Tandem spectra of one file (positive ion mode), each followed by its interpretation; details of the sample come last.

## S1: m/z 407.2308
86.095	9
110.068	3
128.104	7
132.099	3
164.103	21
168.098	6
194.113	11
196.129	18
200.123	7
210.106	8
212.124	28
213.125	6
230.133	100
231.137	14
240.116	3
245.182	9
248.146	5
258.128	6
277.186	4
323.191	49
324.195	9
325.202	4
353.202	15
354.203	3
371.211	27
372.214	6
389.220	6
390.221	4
Neutral losses: 2 H2O to 371.211. Low-mass fragments fit 86.095 C5H12N+. Retention time: 1.9 min.

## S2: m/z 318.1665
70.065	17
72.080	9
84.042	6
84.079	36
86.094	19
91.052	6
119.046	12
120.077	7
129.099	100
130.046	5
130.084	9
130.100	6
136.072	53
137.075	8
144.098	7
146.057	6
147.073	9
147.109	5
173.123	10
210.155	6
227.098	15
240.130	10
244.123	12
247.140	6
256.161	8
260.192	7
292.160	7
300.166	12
Low-mass fragments fit 72.080 C4H10N+, 70.065 C4H8N+. Retention time: 1.9 min.

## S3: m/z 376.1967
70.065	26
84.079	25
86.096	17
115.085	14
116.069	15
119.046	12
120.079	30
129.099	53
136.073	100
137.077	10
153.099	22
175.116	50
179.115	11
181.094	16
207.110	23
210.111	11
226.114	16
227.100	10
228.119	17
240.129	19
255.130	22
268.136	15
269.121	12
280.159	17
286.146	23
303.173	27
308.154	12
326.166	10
Tentative composition C17H30NO8+. This ion alone may not settle the call. Confidence 0.53. Retention time: 1.6 min.
Peak assignments: 70.065 C4H8N+; 84.079 C5H10N+; 86.096 C5H12N+; 210.111 C11H16NO3+; 268.136 C10H22NO7+; 269.121 C10H21O8+; 286.146 C17H20NO3+

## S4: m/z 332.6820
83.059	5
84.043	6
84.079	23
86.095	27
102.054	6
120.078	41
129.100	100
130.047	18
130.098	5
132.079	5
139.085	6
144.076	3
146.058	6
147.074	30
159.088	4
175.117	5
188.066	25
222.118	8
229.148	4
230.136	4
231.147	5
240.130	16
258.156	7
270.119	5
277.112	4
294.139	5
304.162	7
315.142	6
Low-mass fragments fit 102.054 C4H8NO2+, 86.095 C5H12N+, 84.079 C5H10N+. Retention time: 1.6 min.

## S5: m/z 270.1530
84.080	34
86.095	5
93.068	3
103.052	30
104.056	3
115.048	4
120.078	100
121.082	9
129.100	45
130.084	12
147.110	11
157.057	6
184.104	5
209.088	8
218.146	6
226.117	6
Low-mass fragments fit 86.095 C5H12N+, 84.080 C5H10N+. Retention time: 1.6 min.

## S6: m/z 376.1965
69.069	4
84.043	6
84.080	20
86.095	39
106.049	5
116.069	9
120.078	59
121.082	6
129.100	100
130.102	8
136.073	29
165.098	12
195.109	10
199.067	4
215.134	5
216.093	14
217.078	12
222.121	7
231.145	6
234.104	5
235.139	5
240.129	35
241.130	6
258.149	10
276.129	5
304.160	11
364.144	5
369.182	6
Low-mass fragments fit 116.069 C5H10NO2+, 106.049 C3H8NO3+, 86.095 C5H12N+, 84.080 C5H10N+. Retention time: 1.8 min.

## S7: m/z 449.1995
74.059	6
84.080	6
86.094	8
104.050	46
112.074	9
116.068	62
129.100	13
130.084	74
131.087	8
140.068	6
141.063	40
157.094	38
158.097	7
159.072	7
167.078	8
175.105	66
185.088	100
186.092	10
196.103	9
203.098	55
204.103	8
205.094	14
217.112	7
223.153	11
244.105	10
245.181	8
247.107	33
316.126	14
Low-mass fragments fit 104.050 C7H6N+, 84.080 C5H10N+, 74.059 C3H8NO+. Retention time: 1.7 min.

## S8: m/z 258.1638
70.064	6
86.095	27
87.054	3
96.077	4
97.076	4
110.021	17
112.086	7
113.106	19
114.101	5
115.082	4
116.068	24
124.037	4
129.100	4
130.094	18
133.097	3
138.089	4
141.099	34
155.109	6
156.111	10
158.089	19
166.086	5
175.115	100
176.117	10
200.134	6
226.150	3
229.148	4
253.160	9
Low-mass fragments fit 86.095 C5H12N+, 70.064 C4H8N+. Retention time: 1.9 min.

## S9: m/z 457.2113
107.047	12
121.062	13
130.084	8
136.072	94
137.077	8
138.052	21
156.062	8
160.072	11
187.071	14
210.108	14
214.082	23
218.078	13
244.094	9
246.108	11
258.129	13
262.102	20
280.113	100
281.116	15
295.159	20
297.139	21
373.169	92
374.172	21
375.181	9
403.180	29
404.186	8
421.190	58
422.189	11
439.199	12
Tentative composition C21H30N4NaO6+. This ion alone may not settle the call. Confidence 0.60. Retention time: 1.7 min.
Peak assignments: 107.047 C5H8NaO+; 210.108 C6H16N3O5+; 295.159 C10H23N4O6+; 297.139 C12H22N2NaO5+; 439.199 C21H28N4NaO5+

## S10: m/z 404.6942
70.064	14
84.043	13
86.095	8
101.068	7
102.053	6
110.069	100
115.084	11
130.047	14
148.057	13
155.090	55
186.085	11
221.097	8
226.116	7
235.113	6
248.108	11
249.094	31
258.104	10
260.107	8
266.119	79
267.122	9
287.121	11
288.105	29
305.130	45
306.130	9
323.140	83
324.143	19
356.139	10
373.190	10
Low-mass fragments fit 102.053 C4H8NO2+, 86.095 C5H12N+, 70.064 C4H8N+. Retention time: 1.8 min.

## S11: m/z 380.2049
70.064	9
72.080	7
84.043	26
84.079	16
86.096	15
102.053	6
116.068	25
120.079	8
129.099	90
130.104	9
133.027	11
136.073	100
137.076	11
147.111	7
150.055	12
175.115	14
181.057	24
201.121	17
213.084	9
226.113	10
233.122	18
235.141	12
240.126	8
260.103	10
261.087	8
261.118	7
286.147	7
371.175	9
Low-mass fragments fit 86.096 C5H12N+, 84.079 C5H10N+, 72.080 C4H10N+, 70.064 C4H8N+. Retention time: 1.8 min.

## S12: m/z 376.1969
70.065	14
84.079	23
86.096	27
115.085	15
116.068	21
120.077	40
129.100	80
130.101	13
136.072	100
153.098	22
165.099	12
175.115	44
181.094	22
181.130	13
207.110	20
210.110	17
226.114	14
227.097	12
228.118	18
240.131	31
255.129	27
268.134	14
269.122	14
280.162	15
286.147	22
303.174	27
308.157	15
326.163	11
Tentative composition C17H30NO8+. This ion alone may not settle the call. Retention time: 1.6 min.

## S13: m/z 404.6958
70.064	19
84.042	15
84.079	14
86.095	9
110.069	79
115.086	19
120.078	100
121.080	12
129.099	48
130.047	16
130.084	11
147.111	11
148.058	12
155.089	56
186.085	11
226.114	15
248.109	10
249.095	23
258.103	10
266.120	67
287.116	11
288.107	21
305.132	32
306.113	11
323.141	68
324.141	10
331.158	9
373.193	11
Low-mass fragments fit 115.086 C5H11N2O+, 86.095 C5H12N+, 84.079 C5H10N+, 70.064 C4H8N+. Retention time: 1.6 min.

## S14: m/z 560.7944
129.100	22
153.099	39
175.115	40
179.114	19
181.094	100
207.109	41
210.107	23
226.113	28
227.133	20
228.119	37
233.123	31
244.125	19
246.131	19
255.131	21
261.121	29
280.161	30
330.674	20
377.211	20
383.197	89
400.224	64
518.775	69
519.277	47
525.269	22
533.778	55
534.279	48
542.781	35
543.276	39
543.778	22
Neutral losses: H2O to 542.781, HCN to 533.778. Retention time: 1.6 min.

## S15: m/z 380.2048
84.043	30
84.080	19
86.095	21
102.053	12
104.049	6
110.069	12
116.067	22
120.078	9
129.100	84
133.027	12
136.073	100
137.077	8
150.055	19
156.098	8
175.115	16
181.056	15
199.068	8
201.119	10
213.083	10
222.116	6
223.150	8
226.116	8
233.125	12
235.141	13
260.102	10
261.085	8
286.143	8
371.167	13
Low-mass fragments fit 102.053 C4H8NO2+, 86.095 C5H12N+, 84.080 C5H10N+. Retention time: 1.8 min.

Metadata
Organism: Mus musculus
Mass spectrometer: impact
Method: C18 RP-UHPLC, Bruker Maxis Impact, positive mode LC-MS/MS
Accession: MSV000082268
